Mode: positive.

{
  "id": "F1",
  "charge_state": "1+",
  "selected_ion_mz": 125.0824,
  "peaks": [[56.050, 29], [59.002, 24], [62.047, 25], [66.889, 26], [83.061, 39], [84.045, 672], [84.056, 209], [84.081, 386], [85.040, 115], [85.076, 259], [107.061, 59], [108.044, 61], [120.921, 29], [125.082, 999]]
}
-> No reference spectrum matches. No confident formula. Small ions: 84.081 C5H10N+, 84.056 C3H6N3+, 84.045 C4H6NO+, 83.061 C4H7N2+. Retention 363 s.

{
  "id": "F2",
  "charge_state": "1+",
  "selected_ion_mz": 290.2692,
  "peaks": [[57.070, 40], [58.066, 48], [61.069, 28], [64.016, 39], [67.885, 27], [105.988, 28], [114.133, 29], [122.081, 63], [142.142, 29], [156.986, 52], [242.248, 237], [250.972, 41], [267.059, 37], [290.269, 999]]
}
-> Ion C16H36NO3+, likely [M+H]+ of C16H35NO3; structure open. Confidence 0.86. Retention 364 s.
Peaks: 290.269 C16H36NO3+ precursor; 242.248 C15H32NO+; 122.081 C4H12NO3+; 58.066 C3H8N+; 57.070 C4H9+
Ranked candidates for C16H32O3 [M+NH4]+: 16-hydroxypalmitic acid, O=C(O)CCCCCCCCCCCCCCCO 0.18; hydroxyhexadecanoate, CCCCCCCCCCCCCCC(O)C(=O)O 0.05; not listed 0.77

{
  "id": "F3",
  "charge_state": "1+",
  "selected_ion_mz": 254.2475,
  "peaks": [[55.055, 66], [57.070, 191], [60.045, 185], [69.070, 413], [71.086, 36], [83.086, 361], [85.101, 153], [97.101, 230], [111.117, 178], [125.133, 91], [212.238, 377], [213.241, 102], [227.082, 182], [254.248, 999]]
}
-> Ion C16H32NO+, likely [M+H]+ of C16H31NO; structure open. Confidence 0.80. Retention 365 s.
Peaks: 254.248 C16H32NO+ precursor; 212.238 C14H30N+; 125.133 C9H17+; 111.117 C8H15+; 97.101 C7H13+; 85.101 C6H13+; 83.086 C6H11+; 71.086 C5H11+; 69.070 C5H9+; 60.045 C2H6NO+; 57.070 C4H9+; 55.055 C4H7+

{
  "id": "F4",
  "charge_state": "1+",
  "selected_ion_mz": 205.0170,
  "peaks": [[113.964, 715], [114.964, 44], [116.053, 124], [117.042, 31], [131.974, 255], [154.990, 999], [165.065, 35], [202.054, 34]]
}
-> Reads as iron adduct ion (FeC7H9N4+). Confidence 0.87. Retention 365 s.

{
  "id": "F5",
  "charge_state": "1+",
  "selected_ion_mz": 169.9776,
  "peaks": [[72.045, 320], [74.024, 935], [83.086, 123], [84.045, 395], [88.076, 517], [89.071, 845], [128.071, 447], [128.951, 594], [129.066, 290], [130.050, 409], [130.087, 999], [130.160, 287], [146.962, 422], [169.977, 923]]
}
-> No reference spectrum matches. No confident formula. Small ions: 74.024 C2H4NO2+. Retention 367 s.

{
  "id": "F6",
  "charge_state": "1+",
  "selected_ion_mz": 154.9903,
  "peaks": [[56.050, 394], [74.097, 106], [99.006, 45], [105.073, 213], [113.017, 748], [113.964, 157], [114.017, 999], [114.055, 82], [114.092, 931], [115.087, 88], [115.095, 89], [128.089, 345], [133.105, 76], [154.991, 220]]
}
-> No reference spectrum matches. No confident formula. Retention 368 s.

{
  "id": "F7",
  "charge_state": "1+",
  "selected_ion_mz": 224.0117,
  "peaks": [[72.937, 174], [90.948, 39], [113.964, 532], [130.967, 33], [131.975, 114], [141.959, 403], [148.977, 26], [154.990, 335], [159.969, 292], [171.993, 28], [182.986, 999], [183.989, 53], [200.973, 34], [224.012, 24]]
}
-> Reads as inorganic or metal-containing ion. Confidence 0.80. Retention 368 s.

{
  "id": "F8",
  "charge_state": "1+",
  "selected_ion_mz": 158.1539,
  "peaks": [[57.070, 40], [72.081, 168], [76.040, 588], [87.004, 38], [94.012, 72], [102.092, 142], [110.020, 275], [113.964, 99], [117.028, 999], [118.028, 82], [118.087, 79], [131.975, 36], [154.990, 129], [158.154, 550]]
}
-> Ion C9H20NO+, likely [M+H]+ of C9H19NO; structure open. Much of the strong signal is not assigned to this ion. Retention 369 s.

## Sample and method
Sample origin: Staphylococcus aureus
Mass spectrometer: Q Exactive
Preparation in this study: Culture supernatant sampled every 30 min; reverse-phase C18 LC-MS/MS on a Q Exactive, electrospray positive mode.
Time: 60 min
Material: culture supernatant
Method: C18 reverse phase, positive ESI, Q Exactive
Strain: USA300
Medium: cation-adjusted Mueller-Hinton broth
Data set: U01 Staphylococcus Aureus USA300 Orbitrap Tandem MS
Tags: RPMI, CA-MHB, Exometabolomics
